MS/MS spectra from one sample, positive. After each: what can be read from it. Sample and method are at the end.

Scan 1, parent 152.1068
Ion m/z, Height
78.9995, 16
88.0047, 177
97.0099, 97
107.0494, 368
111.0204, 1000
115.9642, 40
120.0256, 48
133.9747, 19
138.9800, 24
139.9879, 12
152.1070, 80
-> Tentative composition C9H14NO+. Some main peaks are unassigned, so the spectrum may be mixed. Eluted at 13.3 min.

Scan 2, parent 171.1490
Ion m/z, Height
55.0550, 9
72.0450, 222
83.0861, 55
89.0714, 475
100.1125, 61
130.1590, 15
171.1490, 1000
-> C9H19N2O+; most likely C9H18N2O as [M+H]+. No structure assigned. Eluted at 13.6 min.
Fragment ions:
- m/z 72.0450 C3H6NO+ loss of C6H13N
- m/z 83.0861 C6H11+ loss of C3H8N2O
- m/z 89.0714 C3H9N2O+ loss of C6H10
- m/z 100.1125 C6H14N+ loss of C3H5NO
- m/z 171.1490 precursor
Chance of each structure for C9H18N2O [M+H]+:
- 3-Cyclohexyl-1,1-dimethylurea, CN(C)C(=O)NC1CCCCC1, p=0.28
- other, p=0.72

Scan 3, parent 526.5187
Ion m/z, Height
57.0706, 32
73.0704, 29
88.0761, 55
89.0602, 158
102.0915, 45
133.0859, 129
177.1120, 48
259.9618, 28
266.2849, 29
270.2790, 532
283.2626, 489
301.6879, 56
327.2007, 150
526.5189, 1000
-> Tentative composition C33H68NO3+. Eluted at 13.6 min.
Fragment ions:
- m/z 57.0706 C4H9+
- m/z 88.0761 C4H10NO+
- m/z 102.0915 C5H12NO+
- m/z 266.2849 C18H36N+
- m/z 270.2790 C17H36NO+
- m/z 283.2626 C18H35O2+
- m/z 526.5189 precursor

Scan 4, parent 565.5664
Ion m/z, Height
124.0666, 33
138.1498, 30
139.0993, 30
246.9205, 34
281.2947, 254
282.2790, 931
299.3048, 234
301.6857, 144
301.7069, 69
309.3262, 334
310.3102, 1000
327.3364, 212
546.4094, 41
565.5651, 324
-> Likely N-[2-(hexadecanoylamino)ethyl]octadecanamide, CCCCCCCCCCCCCCCCCC(=O)NCCNC(=O)CCCCCCCCCCCCCCC or a close isomer (C36H72N2O2, [M+H]+). Likely class: Fatty Acyls. Eluted at 13.3 min.
Fragment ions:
- m/z 281.2947 C18H37N2+
- m/z 282.2790 C18H36NO+
- m/z 309.3262 C20H41N2+
- m/z 310.3102 C20H40NO+
- m/z 565.5651 precursor
Chance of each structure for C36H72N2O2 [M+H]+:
- N-[2-(hexadecanoylamino)ethyl]octadecanamide, CCCCCCCCCCCCCCCCCC(=O)NCCNC(=O)CCCCCCCCCCCCCCC, p=0.73
- other, p=0.27

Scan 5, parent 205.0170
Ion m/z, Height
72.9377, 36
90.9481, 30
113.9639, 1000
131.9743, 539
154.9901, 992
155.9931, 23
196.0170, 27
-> Reads as iron adduct ion (FeC7H9N4+). Eluted at 13.4 min.

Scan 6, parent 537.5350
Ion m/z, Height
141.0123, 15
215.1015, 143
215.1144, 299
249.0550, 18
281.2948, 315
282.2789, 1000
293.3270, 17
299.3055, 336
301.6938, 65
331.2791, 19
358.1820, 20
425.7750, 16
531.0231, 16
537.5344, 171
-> Tentative composition C34H69N2O2+. The call may need more than this one scan. Eluted at 13.2 min.
Fragment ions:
- m/z 281.2948 C18H37N2+
- m/z 282.2789 C18H36NO+
- m/z 299.3055 C18H39N2O+
- m/z 537.5344 precursor
Chance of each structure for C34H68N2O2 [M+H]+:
- N-[2-(hexadecanoylamino)ethyl]hexadecanamide, CCCCCCCCCCCCCCCC(=O)NCCNC(=O)CCCCCCCCCCCCCCC, p=0.48
- other, p=0.52

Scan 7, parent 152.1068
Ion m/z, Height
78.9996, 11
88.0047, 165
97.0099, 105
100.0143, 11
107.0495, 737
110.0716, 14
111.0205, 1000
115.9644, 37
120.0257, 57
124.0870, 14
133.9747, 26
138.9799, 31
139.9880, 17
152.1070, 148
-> Tentative composition C9H14NO+. Some main peaks are unassigned, so the spectrum may be mixed. Eluted at 13.7 min.

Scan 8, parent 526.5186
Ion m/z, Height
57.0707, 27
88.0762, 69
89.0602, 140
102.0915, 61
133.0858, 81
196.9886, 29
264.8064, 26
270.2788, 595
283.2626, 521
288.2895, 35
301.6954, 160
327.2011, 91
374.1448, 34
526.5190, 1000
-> Tentative composition C33H68NO3+. Eluted at 13.3 min.
Fragment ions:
- m/z 57.0707 C4H9+
- m/z 88.0762 C4H10NO+
- m/z 102.0915 C5H12NO+
- m/z 270.2788 C17H36NO+
- m/z 283.2626 C18H35O2+
- m/z 288.2895 C17H38NO2+
- m/z 526.5190 precursor

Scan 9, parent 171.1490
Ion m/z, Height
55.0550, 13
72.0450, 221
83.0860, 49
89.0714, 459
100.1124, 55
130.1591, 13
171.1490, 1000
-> C9H19N2O+; most likely C9H18N2O as [M+H]+. No structure assigned. Eluted at 13.5 min.
Fragment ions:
- m/z 72.0450 C3H6NO+ loss of C6H13N
- m/z 83.0860 C6H11+ loss of C3H8N2O
- m/z 89.0714 C3H9N2O+ loss of C6H10
- m/z 100.1124 C6H14N+ loss of C3H5NO
- m/z 171.1490 precursor
Chance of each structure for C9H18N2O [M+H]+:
- 3-Cyclohexyl-1,1-dimethylurea, CN(C)C(=O)NC1CCCCC1, p=0.28
- other, p=0.72

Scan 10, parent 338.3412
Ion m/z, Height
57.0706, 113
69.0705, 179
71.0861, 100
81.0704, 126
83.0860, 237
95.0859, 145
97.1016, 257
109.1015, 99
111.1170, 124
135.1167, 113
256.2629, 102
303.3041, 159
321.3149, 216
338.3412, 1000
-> Tentatively the lipid FA 22:1 amide (C22H43NO, [M+H]+). Eluted at 13.4 min.
Fragment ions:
- m/z 57.0706 C4H9+
- m/z 69.0705 C5H9+
- m/z 71.0861 C5H11+
- m/z 81.0704 C6H9+
- m/z 83.0860 C6H11+
- m/z 95.0859 C7H11+
- m/z 97.1016 C7H13+
- m/z 109.1015 C8H13+
- m/z 111.1170 C8H15+
- m/z 135.1167 C10H15+
- m/z 256.2629 C16H34NO+ loss of C6H10
- m/z 303.3041 C22H39+ loss of H2O + NH3
- m/z 321.3149 C22H41O+ loss of NH3
- m/z 338.3412 precursor

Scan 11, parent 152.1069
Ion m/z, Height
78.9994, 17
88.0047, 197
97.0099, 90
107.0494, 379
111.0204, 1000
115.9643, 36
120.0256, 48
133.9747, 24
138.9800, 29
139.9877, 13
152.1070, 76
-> Tentative composition C9H14NO+. Some main peaks are unassigned, so the spectrum may be mixed. Eluted at 13.4 min.

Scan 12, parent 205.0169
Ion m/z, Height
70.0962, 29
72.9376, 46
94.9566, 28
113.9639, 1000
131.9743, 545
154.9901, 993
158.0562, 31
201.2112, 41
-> Reads as iron adduct ion (FeC7H9N4+). Eluted at 13.7 min.

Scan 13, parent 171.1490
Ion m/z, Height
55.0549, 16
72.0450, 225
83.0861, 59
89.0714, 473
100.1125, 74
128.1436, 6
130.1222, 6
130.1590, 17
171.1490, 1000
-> C9H19N2O+; most likely C9H18N2O as [M+H]+. No structure assigned. Eluted at 13.3 min.
Fragment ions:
- m/z 72.0450 C3H6NO+ loss of C6H13N
- m/z 83.0861 C6H11+ loss of C3H8N2O
- m/z 89.0714 C3H9N2O+ loss of C6H10
- m/z 100.1125 C6H14N+ loss of C3H5NO
- m/z 171.1490 precursor
Chance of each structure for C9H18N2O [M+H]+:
- 3-Cyclohexyl-1,1-dimethylurea, CN(C)C(=O)NC1CCCCC1, p=0.28
- other, p=0.72

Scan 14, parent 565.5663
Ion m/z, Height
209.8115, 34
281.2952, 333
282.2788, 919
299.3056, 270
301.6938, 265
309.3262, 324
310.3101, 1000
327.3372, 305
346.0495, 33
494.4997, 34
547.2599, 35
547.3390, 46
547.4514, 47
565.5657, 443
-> Likely N-[2-(hexadecanoylamino)ethyl]octadecanamide, CCCCCCCCCCCCCCCCCC(=O)NCCNC(=O)CCCCCCCCCCCCCCC or a close isomer (C36H72N2O2, [M+H]+). Eluted at 13.7 min.
Fragment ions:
- m/z 281.2952 C18H37N2+
- m/z 282.2788 C18H36NO+
- m/z 299.3056 C18H39N2O+
- m/z 309.3262 C20H41N2+
- m/z 310.3101 C20H40NO+
- m/z 327.3372 C20H43N2O+
- m/z 565.5657 precursor
Chance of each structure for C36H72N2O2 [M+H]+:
- N-[2-(hexadecanoylamino)ethyl]octadecanamide, CCCCCCCCCCCCCCCCCC(=O)NCCNC(=O)CCCCCCCCCCCCCCC, p=0.72
- other, p=0.28

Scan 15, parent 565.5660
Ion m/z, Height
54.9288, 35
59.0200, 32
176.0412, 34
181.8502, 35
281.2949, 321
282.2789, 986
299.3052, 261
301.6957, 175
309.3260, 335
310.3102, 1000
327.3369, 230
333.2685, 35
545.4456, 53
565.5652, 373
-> Likely N-[2-(hexadecanoylamino)ethyl]octadecanamide, CCCCCCCCCCCCCCCCCC(=O)NCCNC(=O)CCCCCCCCCCCCCCC or a close isomer (C36H72N2O2, [M+H]+). Eluted at 13.8 min.
Fragment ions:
- m/z 281.2949 C18H37N2+
- m/z 282.2789 C18H36NO+
- m/z 299.3052 C18H39N2O+
- m/z 309.3260 C20H41N2+
- m/z 310.3102 C20H40NO+
- m/z 327.3369 C20H43N2O+
- m/z 565.5652 precursor
Chance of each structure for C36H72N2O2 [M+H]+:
- N-[2-(hexadecanoylamino)ethyl]octadecanamide, CCCCCCCCCCCCCCCCCC(=O)NCCNC(=O)CCCCCCCCCCCCCCC, p=0.72
- other, p=0.28

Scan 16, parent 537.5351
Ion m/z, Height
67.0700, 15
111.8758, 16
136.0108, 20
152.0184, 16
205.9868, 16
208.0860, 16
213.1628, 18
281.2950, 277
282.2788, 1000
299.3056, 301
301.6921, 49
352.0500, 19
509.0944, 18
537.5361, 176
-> Likely N-[2-(hexadecanoylamino)ethyl]hexadecanamide, CCCCCCCCCCCCCCCC(=O)NCCNC(=O)CCCCCCCCCCCCCCC or a close isomer (C34H68N2O2, [M+H]+). Likely class: Fatty Acyls. Eluted at 13.7 min.
Fragment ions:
- m/z 281.2950 C18H37N2+
- m/z 282.2788 C18H36NO+
- m/z 299.3056 C18H39N2O+
- m/z 537.5361 precursor
Chance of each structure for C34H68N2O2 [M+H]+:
- N-[2-(hexadecanoylamino)ethyl]hexadecanamide, CCCCCCCCCCCCCCCC(=O)NCCNC(=O)CCCCCCCCCCCCCCC, p=0.72
- 2-hexyl-N-[2-(2-hexyldecanoylamino)ethyl]decanamide, CCCCCCCCC(CCCCCC)C(=O)NCCNC(=O)C(CCCCCC)CCCCCCCC, p=0.04
- other, p=0.24

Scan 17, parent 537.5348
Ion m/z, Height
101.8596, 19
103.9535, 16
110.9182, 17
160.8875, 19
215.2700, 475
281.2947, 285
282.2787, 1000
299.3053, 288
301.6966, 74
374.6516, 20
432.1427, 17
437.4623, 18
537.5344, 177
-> [M+H]+ of C34H68N2O2; a weak lead is N-[2-(hexadecanoylamino)ethyl]hexadecanamide, CCCCCCCCCCCCCCCC(=O)NCCNC(=O)CCCCCCCCCCCCCCC or something close to it. Likely class: Fatty Acyls. This scan alone may not settle the call. Eluted at 13.4 min.
Fragment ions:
- m/z 281.2947 C18H37N2+
- m/z 282.2787 C18H36NO+
- m/z 299.3053 C18H39N2O+
- m/z 537.5344 precursor
Chance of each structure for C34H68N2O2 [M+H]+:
- N-[2-(hexadecanoylamino)ethyl]hexadecanamide, CCCCCCCCCCCCCCCC(=O)NCCNC(=O)CCCCCCCCCCCCCCC, p=0.68
- 2-hexyl-N-[2-(2-hexyldecanoylamino)ethyl]decanamide, CCCCCCCCC(CCCCCC)C(=O)NCCNC(=O)C(CCCCCC)CCCCCCCC, p=0.04
- other, p=0.28

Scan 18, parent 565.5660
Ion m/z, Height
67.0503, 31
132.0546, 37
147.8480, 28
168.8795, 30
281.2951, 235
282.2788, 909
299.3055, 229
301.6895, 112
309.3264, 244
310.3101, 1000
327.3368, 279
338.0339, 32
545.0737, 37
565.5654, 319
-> Likely N-[2-(hexadecanoylamino)ethyl]octadecanamide, CCCCCCCCCCCCCCCCCC(=O)NCCNC(=O)CCCCCCCCCCCCCCC or a close isomer (C36H72N2O2, [M+H]+). Likely class: Fatty Acyls. Eluted at 13.4 min.
Fragment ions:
- m/z 281.2951 C18H37N2+
- m/z 282.2788 C18H36NO+
- m/z 299.3055 C18H39N2O+
- m/z 309.3264 C20H41N2+
- m/z 310.3101 C20H40NO+
- m/z 327.3368 C20H43N2O+
- m/z 565.5654 precursor
Chance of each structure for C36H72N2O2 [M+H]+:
- N-[2-(hexadecanoylamino)ethyl]octadecanamide, CCCCCCCCCCCCCCCCCC(=O)NCCNC(=O)CCCCCCCCCCCCCCC, p=0.73
- other, p=0.27

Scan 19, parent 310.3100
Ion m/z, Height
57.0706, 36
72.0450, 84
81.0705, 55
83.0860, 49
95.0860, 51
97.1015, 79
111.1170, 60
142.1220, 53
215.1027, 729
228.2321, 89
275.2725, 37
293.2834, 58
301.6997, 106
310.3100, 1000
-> Composition C20H40NO+; not identified further. May be an in-source fragment. Eluted at 13.7 min.

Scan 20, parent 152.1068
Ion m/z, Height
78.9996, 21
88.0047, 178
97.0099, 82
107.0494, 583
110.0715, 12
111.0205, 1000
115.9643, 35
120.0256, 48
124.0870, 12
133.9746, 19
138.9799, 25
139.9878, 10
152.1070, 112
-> Tentative composition C9H14NO+. Some main peaks are unassigned, so the spectrum may be mixed. Eluted at 13.5 min.

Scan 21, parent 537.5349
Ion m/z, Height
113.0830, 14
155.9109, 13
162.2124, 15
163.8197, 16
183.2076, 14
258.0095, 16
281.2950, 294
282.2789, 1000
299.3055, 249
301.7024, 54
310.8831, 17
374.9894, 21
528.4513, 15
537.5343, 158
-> Likely N-[2-(hexadecanoylamino)ethyl]hexadecanamide, CCCCCCCCCCCCCCCC(=O)NCCNC(=O)CCCCCCCCCCCCCCC or a close isomer (C34H68N2O2, [M+H]+). Likely class: Fatty Acyls. Eluted at 13.3 min.
Fragment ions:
- m/z 281.2950 C18H37N2+
- m/z 282.2789 C18H36NO+
- m/z 299.3055 C18H39N2O+
- m/z 537.5343 precursor
Chance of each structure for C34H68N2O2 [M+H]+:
- N-[2-(hexadecanoylamino)ethyl]hexadecanamide, CCCCCCCCCCCCCCCC(=O)NCCNC(=O)CCCCCCCCCCCCCCC, p=0.72
- 2-hexyl-N-[2-(2-hexyldecanoylamino)ethyl]decanamide, CCCCCCCCC(CCCCCC)C(=O)NCCNC(=O)C(CCCCCC)CCCCCCCC, p=0.04
- other, p=0.24

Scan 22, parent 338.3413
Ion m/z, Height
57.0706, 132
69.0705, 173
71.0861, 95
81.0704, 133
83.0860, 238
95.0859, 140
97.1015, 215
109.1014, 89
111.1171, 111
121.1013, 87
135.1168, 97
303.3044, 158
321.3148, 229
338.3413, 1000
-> C22H44NO+; most likely C22H43NO as [M+H]+. No structure assigned. Likely class: Fatty Acyls. Eluted at 13.3 min.
Fragment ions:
- m/z 57.0706 C4H9+
- m/z 69.0705 C5H9+
- m/z 71.0861 C5H11+
- m/z 81.0704 C6H9+
- m/z 83.0860 C6H11+
- m/z 95.0859 C7H11+
- m/z 97.1015 C7H13+
- m/z 109.1014 C8H13+
- m/z 111.1171 C8H15+
- m/z 121.1013 C9H13+
- m/z 135.1168 C10H15+
- m/z 303.3044 C22H39+ loss of H2O + NH3
- m/z 321.3148 C22H41O+ loss of NH3
- m/z 338.3413 precursor

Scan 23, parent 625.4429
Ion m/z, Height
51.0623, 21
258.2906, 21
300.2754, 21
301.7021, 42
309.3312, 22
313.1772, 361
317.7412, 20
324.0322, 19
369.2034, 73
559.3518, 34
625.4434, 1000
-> Tentative composition C37H62NaO6+. Another ion of the same compound would help confirm this. Eluted at 13.7 min.
Fragment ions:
- m/z 313.1772 C18H26NaO3+
- m/z 369.2034 C21H30NaO4+
- m/z 625.4434 precursor

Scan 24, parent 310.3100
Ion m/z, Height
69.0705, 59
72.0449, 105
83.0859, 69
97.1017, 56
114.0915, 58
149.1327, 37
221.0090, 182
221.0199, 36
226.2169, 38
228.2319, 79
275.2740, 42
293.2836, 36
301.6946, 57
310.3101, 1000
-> Composition C20H40NO+; not identified further. May be an in-source fragment. Eluted at 13.3 min.
Fragment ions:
- m/z 69.0705 C5H9+
- m/z 72.0449 C3H6NO+
- m/z 83.0859 C6H11+
- m/z 97.1017 C7H13+
- m/z 114.0915 C6H12NO+ loss of C14H28
- m/z 149.1327 C11H17+ loss of C9H23NO
- m/z 226.2169 C14H28NO+ loss of C6H12
- m/z 228.2319 C14H30NO+ loss of C6H10
- m/z 275.2740 C20H35+ loss of H2O + NH3
- m/z 293.2836 C20H37O+ loss of NH3
- m/z 310.3101 precursor

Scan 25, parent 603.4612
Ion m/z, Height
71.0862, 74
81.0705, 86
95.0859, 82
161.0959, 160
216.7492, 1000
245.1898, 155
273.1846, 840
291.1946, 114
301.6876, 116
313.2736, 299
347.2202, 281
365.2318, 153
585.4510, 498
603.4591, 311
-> Tentative composition C37H63O6+. Eluted at 13.6 min.
Fragment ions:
- m/z 71.0862 C5H11+
- m/z 81.0705 C6H9+
- m/z 95.0859 C7H11+
- m/z 161.0959 C11H13O+
- m/z 245.1898 C17H25O+
- m/z 273.1846 C18H25O2+
- m/z 313.2736 C19H37O3+
- m/z 365.2318 C21H33O5+
- m/z 585.4510 C37H61O5+ loss of H2O
- m/z 603.4591 precursor

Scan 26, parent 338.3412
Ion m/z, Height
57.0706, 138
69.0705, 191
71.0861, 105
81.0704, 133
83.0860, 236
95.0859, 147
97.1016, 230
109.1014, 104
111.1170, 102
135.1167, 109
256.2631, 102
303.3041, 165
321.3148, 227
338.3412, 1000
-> Tentatively the lipid FA 22:1 amide (C22H43NO, [M+H]+). Eluted at 13.5 min.
Fragment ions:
- m/z 57.0706 C4H9+
- m/z 69.0705 C5H9+
- m/z 71.0861 C5H11+
- m/z 81.0704 C6H9+
- m/z 83.0860 C6H11+
- m/z 95.0859 C7H11+
- m/z 97.1016 C7H13+
- m/z 109.1014 C8H13+
- m/z 111.1170 C8H15+
- m/z 135.1167 C10H15+
- m/z 256.2631 C16H34NO+ loss of C6H10
- m/z 303.3041 C22H39+ loss of H2O + NH3
- m/z 321.3148 C22H41O+ loss of NH3
- m/z 338.3412 precursor

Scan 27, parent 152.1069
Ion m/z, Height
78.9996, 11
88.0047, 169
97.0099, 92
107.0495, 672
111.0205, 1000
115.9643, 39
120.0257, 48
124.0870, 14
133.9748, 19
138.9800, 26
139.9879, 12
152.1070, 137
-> Tentative composition C9H14NO+. Some main peaks are unassigned, so the spectrum may be mixed. Eluted at 13.6 min.

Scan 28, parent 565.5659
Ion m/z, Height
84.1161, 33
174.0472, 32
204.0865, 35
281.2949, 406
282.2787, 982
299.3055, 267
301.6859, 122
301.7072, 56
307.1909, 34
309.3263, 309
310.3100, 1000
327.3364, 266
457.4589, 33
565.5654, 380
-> Likely N-[2-(hexadecanoylamino)ethyl]octadecanamide, CCCCCCCCCCCCCCCCCC(=O)NCCNC(=O)CCCCCCCCCCCCCCC or a close isomer (C36H72N2O2, [M+H]+). Likely class: Fatty Acyls. Eluted at 13.6 min.
Fragment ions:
- m/z 281.2949 C18H37N2+
- m/z 282.2787 C18H36NO+
- m/z 299.3055 C18H39N2O+
- m/z 309.3263 C20H41N2+
- m/z 310.3100 C20H40NO+
- m/z 565.5654 precursor
Chance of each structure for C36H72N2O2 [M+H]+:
- N-[2-(hexadecanoylamino)ethyl]octadecanamide, CCCCCCCCCCCCCCCCCC(=O)NCCNC(=O)CCCCCCCCCCCCCCC, p=0.73
- other, p=0.27

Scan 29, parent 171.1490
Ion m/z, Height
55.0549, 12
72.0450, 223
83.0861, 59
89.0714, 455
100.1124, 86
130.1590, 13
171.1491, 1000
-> C9H19N2O+; most likely C9H18N2O as [M+H]+. No structure assigned. Eluted at 13.7 min.
Fragment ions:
- m/z 72.0450 C3H6NO+ loss of C6H13N
- m/z 83.0861 C6H11+ loss of C3H8N2O
- m/z 89.0714 C3H9N2O+ loss of C6H10
- m/z 100.1124 C6H14N+ loss of C3H5NO
- m/z 171.1491 precursor
Chance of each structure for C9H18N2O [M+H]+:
- 3-Cyclohexyl-1,1-dimethylurea, CN(C)C(=O)NC1CCCCC1, p=0.28
- other, p=0.72

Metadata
Source given for the study: Synechococcus and Environmental
MS platform: Q-Exactive HF
Preparation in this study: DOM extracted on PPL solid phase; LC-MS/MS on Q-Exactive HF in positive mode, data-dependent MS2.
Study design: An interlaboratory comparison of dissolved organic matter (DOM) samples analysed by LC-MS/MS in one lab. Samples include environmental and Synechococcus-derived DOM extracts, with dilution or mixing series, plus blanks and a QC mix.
This injection: method: Q-Exactive HF, positive mode, MS2
Data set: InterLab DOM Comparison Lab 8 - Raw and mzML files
